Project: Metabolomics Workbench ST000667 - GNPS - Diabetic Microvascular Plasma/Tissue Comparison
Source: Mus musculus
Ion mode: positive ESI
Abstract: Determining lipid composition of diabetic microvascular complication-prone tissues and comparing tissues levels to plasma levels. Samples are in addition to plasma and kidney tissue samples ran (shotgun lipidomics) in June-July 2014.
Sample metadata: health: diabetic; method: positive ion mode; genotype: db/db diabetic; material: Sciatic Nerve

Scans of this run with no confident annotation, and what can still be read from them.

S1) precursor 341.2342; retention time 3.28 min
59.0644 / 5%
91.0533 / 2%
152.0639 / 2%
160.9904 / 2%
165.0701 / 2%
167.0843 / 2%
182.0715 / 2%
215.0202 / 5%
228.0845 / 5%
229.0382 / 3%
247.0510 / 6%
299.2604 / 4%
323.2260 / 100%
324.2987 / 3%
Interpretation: Reads as calcium adduct ion (CaC18H37O3+).

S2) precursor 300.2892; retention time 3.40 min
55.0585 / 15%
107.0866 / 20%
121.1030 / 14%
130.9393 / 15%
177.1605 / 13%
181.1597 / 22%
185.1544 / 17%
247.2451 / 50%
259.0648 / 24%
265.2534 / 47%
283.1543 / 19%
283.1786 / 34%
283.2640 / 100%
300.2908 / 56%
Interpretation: Composition C18H38NO2+; not identified further. A better scan would help confirm this.

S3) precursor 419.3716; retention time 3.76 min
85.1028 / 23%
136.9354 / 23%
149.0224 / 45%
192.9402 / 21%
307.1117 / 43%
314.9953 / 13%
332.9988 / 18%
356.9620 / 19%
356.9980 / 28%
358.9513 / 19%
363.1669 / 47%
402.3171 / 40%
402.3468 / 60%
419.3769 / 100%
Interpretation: Neutral losses: NH3 to 402.3468. No formula scored well. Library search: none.

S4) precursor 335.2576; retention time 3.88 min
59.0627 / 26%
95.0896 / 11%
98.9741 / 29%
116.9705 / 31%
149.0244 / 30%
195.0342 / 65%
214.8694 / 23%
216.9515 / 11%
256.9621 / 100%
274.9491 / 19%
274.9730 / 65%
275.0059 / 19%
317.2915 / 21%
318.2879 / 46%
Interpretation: Best ion formula, uncertain: C21H35O3+. This spectrum alone may not be enough to confirm it.

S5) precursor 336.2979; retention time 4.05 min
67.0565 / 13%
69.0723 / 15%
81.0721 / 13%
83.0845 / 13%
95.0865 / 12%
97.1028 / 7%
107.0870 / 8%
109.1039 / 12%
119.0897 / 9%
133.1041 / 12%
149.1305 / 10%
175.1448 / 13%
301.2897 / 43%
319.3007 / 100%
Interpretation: Low-mass fragments fit 107.0870 C8H11+, 95.0865 C7H11+, 83.0845 C6H11+. No formula scored well. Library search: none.

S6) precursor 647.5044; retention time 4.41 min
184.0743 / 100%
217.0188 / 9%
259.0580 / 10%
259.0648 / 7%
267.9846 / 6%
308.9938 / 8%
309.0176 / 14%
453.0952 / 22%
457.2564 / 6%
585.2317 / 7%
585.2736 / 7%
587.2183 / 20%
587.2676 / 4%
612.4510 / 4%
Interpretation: Likely formula C35H71N2O6P ([M+H]+, ion C35H72N2O6P+). Likely class: Sphingolipids. A better scan would help confirm this.
Fragment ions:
  184.0743 C5H15NO4P+

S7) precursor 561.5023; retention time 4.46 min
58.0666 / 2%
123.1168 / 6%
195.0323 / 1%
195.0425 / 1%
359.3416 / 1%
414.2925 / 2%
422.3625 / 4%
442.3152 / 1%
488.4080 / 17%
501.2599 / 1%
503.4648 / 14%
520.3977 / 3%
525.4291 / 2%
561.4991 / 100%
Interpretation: Low-mass fragments fit 123.1168 C9H15+, 58.0666 C3H8N+. No formula scored well. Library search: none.

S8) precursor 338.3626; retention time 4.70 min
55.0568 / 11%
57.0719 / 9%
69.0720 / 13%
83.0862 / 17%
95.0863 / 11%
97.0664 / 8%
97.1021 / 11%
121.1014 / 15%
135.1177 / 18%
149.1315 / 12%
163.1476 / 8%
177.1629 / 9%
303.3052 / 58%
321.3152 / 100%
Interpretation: Low-mass fragments fit 135.1177 C10H15+, 121.1014 C9H13+, 97.1021 C7H13+, 95.0863 C7H11+, 83.0862 C6H11+. No formula scored well. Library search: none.

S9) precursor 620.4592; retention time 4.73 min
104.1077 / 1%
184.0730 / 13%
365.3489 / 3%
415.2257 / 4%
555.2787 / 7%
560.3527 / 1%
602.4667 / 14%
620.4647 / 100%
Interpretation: Best ion formula, uncertain: C33H67NO7P+.

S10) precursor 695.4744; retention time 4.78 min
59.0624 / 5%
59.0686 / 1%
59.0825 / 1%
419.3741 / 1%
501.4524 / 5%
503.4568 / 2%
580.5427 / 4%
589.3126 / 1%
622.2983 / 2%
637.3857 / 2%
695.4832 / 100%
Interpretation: Best ion formula, uncertain: C45H63N2O4+. Another ion of the same compound would help confirm this.

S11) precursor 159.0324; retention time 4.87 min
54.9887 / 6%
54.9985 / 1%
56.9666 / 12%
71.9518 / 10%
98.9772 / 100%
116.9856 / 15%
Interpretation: Reads as inorganic or metal-containing ion.

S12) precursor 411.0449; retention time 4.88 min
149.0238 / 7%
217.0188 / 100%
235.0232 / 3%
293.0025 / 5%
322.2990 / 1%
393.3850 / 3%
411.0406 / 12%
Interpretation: Formula candidates: C17H16O10P+, score 0.16. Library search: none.

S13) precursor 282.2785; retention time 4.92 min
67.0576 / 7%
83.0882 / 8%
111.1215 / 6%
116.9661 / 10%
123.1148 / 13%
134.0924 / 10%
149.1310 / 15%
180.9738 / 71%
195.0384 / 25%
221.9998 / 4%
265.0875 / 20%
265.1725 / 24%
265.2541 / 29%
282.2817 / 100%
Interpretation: Best ion formula, uncertain: C18H36NO+.

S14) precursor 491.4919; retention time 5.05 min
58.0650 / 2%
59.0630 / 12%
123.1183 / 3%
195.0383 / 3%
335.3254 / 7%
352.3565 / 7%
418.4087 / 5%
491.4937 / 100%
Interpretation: Low-mass fragments fit 123.1183 C9H15+, 58.0650 C3H8N+. No formula scored well. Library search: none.

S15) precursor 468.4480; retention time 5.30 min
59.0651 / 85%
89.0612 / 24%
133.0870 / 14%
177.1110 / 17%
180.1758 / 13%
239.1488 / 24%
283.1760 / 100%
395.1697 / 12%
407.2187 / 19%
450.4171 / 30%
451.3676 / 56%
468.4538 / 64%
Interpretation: Low-mass fragments fit 133.0870 C6H13O3+, 89.0612 C4H9O2+. No formula scored well. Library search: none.
